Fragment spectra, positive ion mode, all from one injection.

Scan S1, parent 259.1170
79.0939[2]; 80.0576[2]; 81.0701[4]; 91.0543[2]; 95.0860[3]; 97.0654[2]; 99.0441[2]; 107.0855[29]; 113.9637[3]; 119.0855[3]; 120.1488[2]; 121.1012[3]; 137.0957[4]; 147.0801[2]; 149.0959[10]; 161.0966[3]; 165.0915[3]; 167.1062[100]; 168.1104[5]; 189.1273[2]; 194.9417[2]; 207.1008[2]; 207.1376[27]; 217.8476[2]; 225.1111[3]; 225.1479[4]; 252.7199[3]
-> C12H19O6+; most likely C12H18O6 as [M+H]+. No structure assigned. Retention 470 s.
Annotated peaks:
- m/z 107.0855 C8H11+
- m/z 137.0957 C9H13O+
- m/z 149.0959 C10H13O+
- m/z 167.1062 C10H15O2+
Structure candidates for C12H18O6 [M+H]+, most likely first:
- CC1(C(=O)O)CC(C)(C(=O)O)CC(C)(C(=O)O)C1: 21%
- something else: 79%

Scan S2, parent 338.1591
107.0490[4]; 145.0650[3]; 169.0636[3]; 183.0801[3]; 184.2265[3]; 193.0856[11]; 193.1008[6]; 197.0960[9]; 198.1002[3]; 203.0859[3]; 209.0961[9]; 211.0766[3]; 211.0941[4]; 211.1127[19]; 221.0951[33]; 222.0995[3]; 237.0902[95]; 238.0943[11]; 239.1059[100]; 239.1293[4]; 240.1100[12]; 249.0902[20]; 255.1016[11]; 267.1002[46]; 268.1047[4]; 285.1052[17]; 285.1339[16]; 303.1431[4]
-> C17H24NO6+; most likely C17H20O6 as [M+NH4]+. No structure assigned. Retention 446 s.
Annotated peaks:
- m/z 193.0856 C11H13O3+
- m/z 193.1008 C15H13+
- m/z 197.0960 C14H13O+
- m/z 209.0961 C15H13O+
- m/z 221.0951 C16H13O+
- m/z 237.0902 C16H13O2+
- m/z 239.1059 C16H15O2+
- m/z 249.0902 C17H13O2+
- m/z 255.1016 C16H15O3+
- m/z 267.1002 C17H15O3+
- m/z 285.1339 C14H21O6+

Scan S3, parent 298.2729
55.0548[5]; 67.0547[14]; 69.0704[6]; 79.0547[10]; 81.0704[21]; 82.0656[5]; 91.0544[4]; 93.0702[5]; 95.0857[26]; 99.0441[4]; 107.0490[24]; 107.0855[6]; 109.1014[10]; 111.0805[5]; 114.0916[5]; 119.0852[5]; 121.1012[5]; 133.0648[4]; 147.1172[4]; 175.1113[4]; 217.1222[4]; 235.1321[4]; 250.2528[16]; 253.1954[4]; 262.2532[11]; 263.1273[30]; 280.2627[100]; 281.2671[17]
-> C18H36NO2+; most likely C18H35NO2 as [M+H]+. No structure assigned. Retention 486 s.
Annotated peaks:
- m/z 55.0548 C4H7+
- m/z 67.0547 C5H7+
- m/z 69.0704 C5H9+
- m/z 79.0547 C6H7+
- m/z 81.0704 C6H9+
- m/z 82.0656 C5H8N+
- m/z 93.0702 C7H9+
- m/z 95.0857 C7H11+
- m/z 107.0490 C7H7O+
- m/z 107.0855 C8H11+
- m/z 109.1014 C8H13+
- m/z 111.0805 C7H11O+
- m/z 114.0916 C6H12NO+
- m/z 119.0852 C9H11+
- m/z 121.1012 C9H13+
- m/z 147.1172 C11H15+
- m/z 250.2528 C17H32N+
- m/z 262.2532 C18H32N+
- m/z 280.2627 C18H34NO+

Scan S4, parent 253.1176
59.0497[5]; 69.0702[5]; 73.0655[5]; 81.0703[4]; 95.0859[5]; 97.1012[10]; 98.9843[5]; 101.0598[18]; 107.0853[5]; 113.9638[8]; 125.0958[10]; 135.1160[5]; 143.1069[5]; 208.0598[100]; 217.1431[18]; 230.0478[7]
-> Tentative composition C12H17N2O4+. Retention 445 s.
Annotated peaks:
- m/z 59.0497 C3H7O+
- m/z 69.0702 C5H9+
- m/z 73.0655 C4H9O+
- m/z 81.0703 C6H9+
- m/z 95.0859 C7H11+
- m/z 97.1012 C7H13+
- m/z 101.0598 C5H9O2+
- m/z 107.0853 C8H11+
- m/z 125.0958 C8H13O+
- m/z 135.1160 C10H15+
- m/z 143.1069 C8H15O2+
- m/z 208.0598 C10H10NO4+

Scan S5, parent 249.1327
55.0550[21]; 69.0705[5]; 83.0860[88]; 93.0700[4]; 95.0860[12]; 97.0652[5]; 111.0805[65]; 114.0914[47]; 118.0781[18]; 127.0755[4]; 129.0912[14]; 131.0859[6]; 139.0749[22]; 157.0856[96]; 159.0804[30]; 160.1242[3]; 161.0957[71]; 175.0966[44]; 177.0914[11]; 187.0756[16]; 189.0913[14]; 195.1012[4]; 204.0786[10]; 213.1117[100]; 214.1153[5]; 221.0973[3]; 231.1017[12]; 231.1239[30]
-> A weak lead: MG 8:1;O2, C11H20O6, [M+H]+. Retention 449 s.
Annotated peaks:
- m/z 55.0550 C4H7+
- m/z 69.0705 C5H9+
- m/z 83.0860 C6H11+
- m/z 93.0700 C7H9+
- m/z 95.0860 C7H11+
- m/z 97.0652 C6H9O+
- m/z 111.0805 C7H11O+
- m/z 118.0781 C9H10+•
- m/z 129.0912 C7H13O2+
- m/z 131.0859 C10H11+
- m/z 139.0749 C8H11O2+
- m/z 157.0856 C8H13O3+
- m/z 159.0804 C11H11O+
- m/z 175.0966 C8H15O4+
- m/z 177.0914 C11H13O2+
- m/z 213.1117 C11H17O4+

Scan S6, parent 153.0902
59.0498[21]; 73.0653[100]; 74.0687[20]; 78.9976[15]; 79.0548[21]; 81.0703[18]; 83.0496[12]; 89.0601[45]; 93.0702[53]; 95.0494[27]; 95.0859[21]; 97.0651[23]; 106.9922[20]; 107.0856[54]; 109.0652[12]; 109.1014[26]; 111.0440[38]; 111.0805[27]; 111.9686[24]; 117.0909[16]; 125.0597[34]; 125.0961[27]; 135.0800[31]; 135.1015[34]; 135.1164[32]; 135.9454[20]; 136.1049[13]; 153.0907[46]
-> C9H13O2+; most likely C9H12O2 as [M+H]+. No structure assigned. Retention 450 s.
Annotated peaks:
- m/z 59.0498 C3H7O+
- m/z 73.0653 C4H9O+
- m/z 79.0548 C6H7+
- m/z 81.0703 C6H9+
- m/z 83.0496 C5H7O+
- m/z 93.0702 C7H9+
- m/z 95.0494 C6H7O+
- m/z 95.0859 C7H11+
- m/z 97.0651 C6H9O+
- m/z 107.0856 C8H11+
- m/z 109.0652 C7H9O+
- m/z 109.1014 C8H13+
- m/z 111.0440 C6H7O2+
- m/z 111.0805 C7H11O+
- m/z 125.0597 C7H9O2+
- m/z 125.0961 C8H13O+
- m/z 135.0800 C9H11O+
- m/z 153.0907 C9H13O2+ (precursor)

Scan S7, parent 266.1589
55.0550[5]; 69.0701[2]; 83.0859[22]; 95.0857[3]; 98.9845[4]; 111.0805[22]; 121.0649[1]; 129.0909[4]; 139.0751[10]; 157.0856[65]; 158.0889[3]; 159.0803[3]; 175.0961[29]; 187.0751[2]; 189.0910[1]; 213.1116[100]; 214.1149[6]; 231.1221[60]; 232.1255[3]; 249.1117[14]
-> A weak lead: MG 8:1;O2, C11H20O6, [M+NH4]+. Retention 448 s.
Annotated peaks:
- m/z 55.0550 C4H7+
- m/z 83.0859 C6H11+
- m/z 111.0805 C7H11O+
- m/z 139.0751 C8H11O2+
- m/z 157.0856 C8H13O3+
- m/z 175.0961 C8H15O4+
- m/z 213.1116 C11H17O4+
- m/z 231.1221 C11H19O5+

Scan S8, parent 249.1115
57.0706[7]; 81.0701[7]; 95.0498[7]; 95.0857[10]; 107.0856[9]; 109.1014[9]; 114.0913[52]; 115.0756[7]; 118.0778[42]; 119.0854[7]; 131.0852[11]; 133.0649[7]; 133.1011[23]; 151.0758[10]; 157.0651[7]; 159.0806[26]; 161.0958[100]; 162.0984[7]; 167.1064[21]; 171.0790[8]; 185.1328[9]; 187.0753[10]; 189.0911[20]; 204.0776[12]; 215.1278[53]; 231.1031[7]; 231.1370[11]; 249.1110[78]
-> C14H17O4+; most likely C14H16O4 as [M+H]+. No structure assigned. Retention 476 s.
Annotated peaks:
- m/z 57.0706 C4H9+
- m/z 81.0701 C6H9+
- m/z 95.0498 C6H7O+
- m/z 95.0857 C7H11+
- m/z 107.0856 C8H11+
- m/z 109.1014 C8H13+
- m/z 115.0756 C6H11O2+
- m/z 118.0778 C9H10+•
- m/z 119.0854 C9H11+
- m/z 131.0852 C10H11+
- m/z 133.0649 C9H9O+
- m/z 133.1011 C10H13+
- m/z 151.0758 C9H11O2+
- m/z 157.0651 C11H9O+
- m/z 159.0806 C11H11O+
- m/z 161.0958 C11H13O+
- m/z 167.1064 C10H15O2+
- m/z 187.0753 C12H11O2+
- m/z 189.0911 C12H13O2+
- m/z 204.0776 C12H12O3+•
- m/z 249.1110 C14H17O4+ (precursor)

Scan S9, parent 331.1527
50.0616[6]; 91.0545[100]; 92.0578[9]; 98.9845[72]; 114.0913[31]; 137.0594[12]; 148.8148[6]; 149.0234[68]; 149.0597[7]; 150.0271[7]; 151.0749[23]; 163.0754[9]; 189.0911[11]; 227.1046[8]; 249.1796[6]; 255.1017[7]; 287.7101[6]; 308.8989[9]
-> C19H23O5+; most likely C19H22O5 as [M+H]+. No structure assigned. Retention 442 s.
Annotated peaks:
- m/z 91.0545 C7H7+
- m/z 137.0594 C8H9O2+
- m/z 149.0234 C8H5O3+
- m/z 149.0597 C9H9O2+
- m/z 151.0749 C9H11O2+
- m/z 163.0754 C10H11O2+
- m/z 189.0911 C12H13O2+
- m/z 255.1017 C16H15O3+

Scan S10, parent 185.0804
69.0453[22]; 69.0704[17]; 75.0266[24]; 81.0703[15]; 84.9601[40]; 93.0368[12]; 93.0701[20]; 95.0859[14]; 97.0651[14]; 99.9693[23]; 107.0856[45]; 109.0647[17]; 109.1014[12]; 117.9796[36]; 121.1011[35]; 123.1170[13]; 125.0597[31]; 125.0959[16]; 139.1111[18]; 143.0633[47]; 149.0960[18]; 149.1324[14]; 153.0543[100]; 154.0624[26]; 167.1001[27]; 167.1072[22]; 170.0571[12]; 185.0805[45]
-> C9H13O4+; most likely C9H12O4 as [M+H]+. No structure assigned. Retention 465 s.

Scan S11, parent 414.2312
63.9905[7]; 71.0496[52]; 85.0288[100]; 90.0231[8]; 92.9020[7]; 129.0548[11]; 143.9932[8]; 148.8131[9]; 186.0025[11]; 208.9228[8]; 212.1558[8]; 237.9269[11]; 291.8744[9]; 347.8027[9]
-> C17H36NO10+; most likely C17H32O10 as [M+NH4]+. No structure assigned. Class: Fatty Acyls. A better scan would help confirm this. Retention 434 s.
Annotated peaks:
- m/z 71.0496 C4H7O+
- m/z 85.0288 C4H5O2+
- m/z 129.0548 C6H9O3+
- m/z 186.0025 C6H4NO6+

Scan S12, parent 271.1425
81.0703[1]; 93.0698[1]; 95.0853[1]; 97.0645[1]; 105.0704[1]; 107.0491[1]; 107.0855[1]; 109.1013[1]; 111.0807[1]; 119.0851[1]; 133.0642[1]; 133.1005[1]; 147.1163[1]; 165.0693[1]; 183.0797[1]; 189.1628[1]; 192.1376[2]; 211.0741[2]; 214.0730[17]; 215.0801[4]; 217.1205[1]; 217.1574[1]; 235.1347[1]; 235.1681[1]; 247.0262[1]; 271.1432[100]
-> Tentative composition C16H19N2O2+. Retention 468 s.
Annotated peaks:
- m/z 95.0853 C7H11+
- m/z 107.0491 C7H7O+
- m/z 107.0855 C8H11+
- m/z 109.1013 C8H13+
- m/z 119.0851 C9H11+
- m/z 133.0642 C9H9O+
- m/z 133.1005 C10H13+
- m/z 165.0693 C13H9+
- m/z 183.0797 C13H11O+
- m/z 211.0741 C14H11O2+
- m/z 214.0730 C12H10N2O2+•
- m/z 215.0801 C12H11N2O2+
- m/z 271.1432 C16H19N2O2+ (precursor)
Structure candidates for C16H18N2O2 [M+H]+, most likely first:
- Quinolactacin A, CCC(C)C1N=C(O)c2c1n(C)c1ccccc1c2=O: 41%
- Quinocitrinine B, CCC(C)C1NC(=O)c2cc3ccc(=O)cc-3n(C)c21: 23%
- Quinolactacin E, CC(C)CC1NC(=O)c2c1n(C)c1ccccc1c2=O: 3%
- something else: 33%

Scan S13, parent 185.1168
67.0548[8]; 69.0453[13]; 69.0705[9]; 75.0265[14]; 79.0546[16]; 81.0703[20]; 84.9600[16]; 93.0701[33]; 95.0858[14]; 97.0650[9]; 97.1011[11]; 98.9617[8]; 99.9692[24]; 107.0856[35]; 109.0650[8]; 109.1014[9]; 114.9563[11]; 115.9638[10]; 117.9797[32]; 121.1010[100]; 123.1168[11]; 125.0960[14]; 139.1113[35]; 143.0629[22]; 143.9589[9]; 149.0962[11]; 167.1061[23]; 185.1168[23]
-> C10H17O3+; most likely C10H16O3 as [M+H]+. No structure assigned. Retention 444 s.
Annotated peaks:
- m/z 67.0548 C5H7+
- m/z 69.0705 C5H9+
- m/z 79.0546 C6H7+
- m/z 81.0703 C6H9+
- m/z 93.0701 C7H9+
- m/z 95.0858 C7H11+
- m/z 97.0650 C6H9O+
- m/z 97.1011 C7H13+
- m/z 107.0856 C8H11+
- m/z 109.0650 C7H9O+
- m/z 109.1014 C8H13+
- m/z 121.1010 C9H13+
- m/z 123.1168 C9H15+
- m/z 125.0960 C8H13O+
- m/z 139.1113 C9H15O+
- m/z 149.0962 C10H13O+
- m/z 167.1061 C10H15O2+
- m/z 185.1168 C10H17O3+ (precursor)

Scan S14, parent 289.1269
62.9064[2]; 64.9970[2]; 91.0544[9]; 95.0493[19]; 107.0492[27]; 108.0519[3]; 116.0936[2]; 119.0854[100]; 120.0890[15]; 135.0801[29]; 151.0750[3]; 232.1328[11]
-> C13H21O7+; most likely C13H20O7 as [M+H]+. No structure assigned. Retention 426 s.
Annotated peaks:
- m/z 91.0544 C7H7+
- m/z 95.0493 C6H7O+
- m/z 107.0492 C7H7O+
- m/z 119.0854 C9H11+
- m/z 135.0801 C9H11O+
Structure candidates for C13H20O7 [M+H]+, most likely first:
- COC(=O)C1=C2CC(O)C(C)(O)C2C(OC)OC1OC: 10%
- something else: 90%

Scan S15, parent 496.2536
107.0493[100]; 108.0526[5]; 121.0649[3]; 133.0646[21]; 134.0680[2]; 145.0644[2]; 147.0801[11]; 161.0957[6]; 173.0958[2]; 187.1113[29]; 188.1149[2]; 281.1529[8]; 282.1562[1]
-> Tentatively OCC1OC(OC(CCc2ccc(O)cc2)CC(O)CCc2ccc(O)cc2)C(O)C(O)C1O or a related isomer (C25H34O9, [M+NH4]+). Retention 466 s.
Annotated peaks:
- m/z 107.0493 C7H7O+
- m/z 133.0646 C9H9O+
- m/z 147.0801 C10H11O+
- m/z 161.0957 C11H13O+
- m/z 187.1113 C13H15O+
Structure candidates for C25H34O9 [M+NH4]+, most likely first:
- OCC1OC(OC(CCc2ccc(O)cc2)CC(O)CCc2ccc(O)cc2)C(O)C(O)C1O: 52%
- OCC1OC(OC(CCc2ccc(O)cc2)C(O)CCCc2ccc(O)cc2)C(O)C(O)C1O: 6%
- something else: 42%

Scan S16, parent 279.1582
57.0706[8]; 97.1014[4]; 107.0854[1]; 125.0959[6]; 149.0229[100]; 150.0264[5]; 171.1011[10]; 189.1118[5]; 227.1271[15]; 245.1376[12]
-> Likely Dibutyl phthalate, CCCCOC(=O)c1ccccc1C(=O)OCCCC or a close isomer (C16H22O4, [M+H]+). Class: Benzene and substituted derivatives. Retention 466 s.
Annotated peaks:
- m/z 57.0706 C4H9+
- m/z 125.0959 C8H13O+
- m/z 149.0229 C8H5O3+
- m/z 171.1011 C9H15O3+
- m/z 189.1118 C9H17O4+
- m/z 227.1271 C12H19O4+
Structure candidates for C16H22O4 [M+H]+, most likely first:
- Dibutyl phthalate, CCCCOC(=O)c1ccccc1C(=O)OCCCC: 79%
- Diisobutyl phthalate, CC(C)COC(=O)c1ccccc1C(=O)OCC(C)C: 4%
- something else: 17%

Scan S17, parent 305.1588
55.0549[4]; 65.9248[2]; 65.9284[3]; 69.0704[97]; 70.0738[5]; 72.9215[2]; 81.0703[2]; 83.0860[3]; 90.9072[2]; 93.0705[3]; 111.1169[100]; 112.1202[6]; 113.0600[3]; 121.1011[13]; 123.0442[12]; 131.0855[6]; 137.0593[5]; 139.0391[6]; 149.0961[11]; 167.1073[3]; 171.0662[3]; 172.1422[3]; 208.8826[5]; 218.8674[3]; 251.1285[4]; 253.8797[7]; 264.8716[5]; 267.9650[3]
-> Tentative composition C14H25O7+. A better scan would help confirm this. Retention 437 s.
Annotated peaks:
- m/z 55.0549 C4H7+
- m/z 69.0704 C5H9+
- m/z 111.1169 C8H15+
- m/z 121.1011 C9H13+
- m/z 123.0442 C7H7O2+
- m/z 131.0855 C10H11+
- m/z 137.0593 C8H9O2+
- m/z 139.0391 C7H7O3+
- m/z 149.0961 C10H13O+

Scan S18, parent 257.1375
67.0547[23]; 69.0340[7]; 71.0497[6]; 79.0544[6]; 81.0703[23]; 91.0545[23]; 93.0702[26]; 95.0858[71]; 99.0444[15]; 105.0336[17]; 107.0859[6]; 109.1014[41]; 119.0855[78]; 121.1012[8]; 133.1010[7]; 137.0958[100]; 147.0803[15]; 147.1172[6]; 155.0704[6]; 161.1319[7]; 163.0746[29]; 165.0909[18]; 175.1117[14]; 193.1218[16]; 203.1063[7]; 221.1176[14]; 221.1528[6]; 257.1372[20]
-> C13H21O5+; most likely C13H20O5 as [M+H]+. No structure assigned. Retention 471 s.
Annotated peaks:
- m/z 67.0547 C5H7+
- m/z 69.0340 C4H5O+
- m/z 71.0497 C4H7O+
- m/z 79.0544 C6H7+
- m/z 81.0703 C6H9+
- m/z 91.0545 C7H7+
- m/z 93.0702 C7H9+
- m/z 95.0858 C7H11+
- m/z 99.0444 C5H7O2+
- m/z 105.0336 C7H5O+
- m/z 107.0859 C8H11+
- m/z 109.1014 C8H13+
- m/z 119.0855 C9H11+
- m/z 121.1012 C9H13+
- m/z 133.1010 C10H13+
- m/z 137.0958 C9H13O+
- m/z 147.0803 C10H11O+
- m/z 147.1172 C11H15+
- m/z 155.0704 C8H11O3+
- m/z 161.1319 C12H17+
- m/z 163.0746 C10H11O2+
- m/z 165.0909 C10H13O2+
- m/z 175.1117 C12H15O+
- m/z 193.1218 C12H17O2+
- m/z 203.1063 C13H15O2+
- m/z 221.1176 C13H17O3+
- m/z 257.1372 C13H21O5+ (precursor)

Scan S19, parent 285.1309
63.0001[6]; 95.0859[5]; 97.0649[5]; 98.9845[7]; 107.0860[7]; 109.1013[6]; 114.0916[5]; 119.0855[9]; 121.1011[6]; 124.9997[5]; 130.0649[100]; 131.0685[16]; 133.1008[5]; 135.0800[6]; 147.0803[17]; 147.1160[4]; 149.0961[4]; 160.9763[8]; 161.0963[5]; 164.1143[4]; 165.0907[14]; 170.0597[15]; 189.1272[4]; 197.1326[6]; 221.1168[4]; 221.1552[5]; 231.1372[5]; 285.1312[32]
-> Tentative composition C12H22NaO6+. This ion alone may not settle the call. Some main peaks are unassigned, so the spectrum may be mixed. Retention 468 s.

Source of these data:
Listed for the study as a whole: Bacteria, Fungi
Instrument: Q Exactive Plus
Sample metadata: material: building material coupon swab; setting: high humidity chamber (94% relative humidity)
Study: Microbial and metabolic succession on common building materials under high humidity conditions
